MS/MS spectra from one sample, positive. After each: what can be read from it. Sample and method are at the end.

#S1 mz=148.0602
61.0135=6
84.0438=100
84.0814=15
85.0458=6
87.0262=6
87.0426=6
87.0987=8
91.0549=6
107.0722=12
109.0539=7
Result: Precursor loses CH2O2 + H2O to 84.0438. Low-mass fragments fit 84.0438 C4H6NO+. Ranked ion formulas (unconfirmed): C5H10NO4+ (score 0.37, explains 28%). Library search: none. Retention 16 s.

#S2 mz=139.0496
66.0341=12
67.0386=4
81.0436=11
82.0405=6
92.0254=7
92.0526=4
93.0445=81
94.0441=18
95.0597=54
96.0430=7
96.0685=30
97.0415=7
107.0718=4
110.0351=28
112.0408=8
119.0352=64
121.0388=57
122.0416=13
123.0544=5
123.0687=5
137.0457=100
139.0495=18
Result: Likely Urocanic acid, O=C(O)C=Cc1cnc[nH]1 (C6H6N2O2, [M+H]+). Retention 16 s.

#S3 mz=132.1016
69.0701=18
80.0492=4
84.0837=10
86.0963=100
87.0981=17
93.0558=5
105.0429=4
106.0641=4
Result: Tentatively Leucine, CC(C)CC(N)C(=O)O or a related isomer (C6H13NO2, [M+H]+). Class: Carboxylic acids and derivatives. Retention 20 s.
Chance of each structure for C6H13NO2 [M+H]+: 0.61 Leucine, CC(C)CC(N)C(=O)O; 0.05 Isoleucine, CCC(C)C(N)C(=O)O; 0.34 other
Peaks: m/z 86.0963 C5H12N+; m/z 80.0492 C5H6N+; m/z 69.0701 C5H9+

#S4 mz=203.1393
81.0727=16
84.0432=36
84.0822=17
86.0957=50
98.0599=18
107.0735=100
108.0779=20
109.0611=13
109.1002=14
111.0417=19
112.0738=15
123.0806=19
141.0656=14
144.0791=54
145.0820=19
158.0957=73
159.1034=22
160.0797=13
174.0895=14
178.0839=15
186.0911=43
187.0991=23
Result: Composition C9H19N2O3+; not identified further. This scan alone may not settle the call. Retention 26 s.

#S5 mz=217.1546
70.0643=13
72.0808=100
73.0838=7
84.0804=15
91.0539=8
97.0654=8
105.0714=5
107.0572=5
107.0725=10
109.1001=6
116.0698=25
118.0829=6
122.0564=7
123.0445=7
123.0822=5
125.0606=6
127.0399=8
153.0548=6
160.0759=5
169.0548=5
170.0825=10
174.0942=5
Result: Ion C10H21N2O3+, likely [M+H]+ of C10H20N2O3; structure open. This scan alone may not settle the call. Retention 27 s.
Chance of each structure for C10H20N2O3 [M+H]+: 0.20 Valylvaline, CC(C)C(N)C(=O)NC(C(=O)O)C(C)C; 0.80 other
Peaks: m/z 116.0698 C5H10NO2+; m/z 109.1001 C8H13+; m/z 97.0654 C6H9O+; m/z 91.0539 C7H7+; m/z 84.0804 C5H10N+; m/z 72.0808 C4H10N+; m/z 70.0643 C4H8N+

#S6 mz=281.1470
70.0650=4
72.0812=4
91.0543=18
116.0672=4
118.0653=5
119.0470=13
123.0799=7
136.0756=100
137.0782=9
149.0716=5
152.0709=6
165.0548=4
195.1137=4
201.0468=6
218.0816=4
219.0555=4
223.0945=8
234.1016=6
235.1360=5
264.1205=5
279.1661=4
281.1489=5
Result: Ion formula probably C14H21N2O4+. Retention 41 s.
Peaks: m/z 281.1489 C14H21N2O4+ (precursor); m/z 152.0709 C8H10NO2+; m/z 149.0716 C8H9N2O+; m/z 136.0756 C8H10NO+; m/z 118.0653 C8H8N+; m/z 91.0543 C7H7+; m/z 70.0650 C4H8N+

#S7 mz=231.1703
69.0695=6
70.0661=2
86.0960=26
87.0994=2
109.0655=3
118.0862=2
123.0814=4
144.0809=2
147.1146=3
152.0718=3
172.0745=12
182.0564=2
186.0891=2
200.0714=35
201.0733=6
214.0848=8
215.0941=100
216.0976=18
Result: Composition C11H23N2O3+; not identified further. This scan alone may not settle the call. Some main peaks are unassigned, so the spectrum may be mixed. Retention 48 s.

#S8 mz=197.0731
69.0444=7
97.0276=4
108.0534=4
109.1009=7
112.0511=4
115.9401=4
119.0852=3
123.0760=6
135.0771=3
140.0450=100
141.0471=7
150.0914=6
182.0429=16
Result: Low-mass fragments fit 150.0914 C9H12NO+, 109.1009 C8H13+, 69.0444 C3H5N2+. Formula: undetermined. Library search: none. Retention 53 s.

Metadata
Study organism: Homo sapiens
Acquired on: maXis
Extract: ethanol
Method: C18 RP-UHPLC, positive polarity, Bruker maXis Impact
Project: CIAO C18-LC-MS/MS Positive Polarity
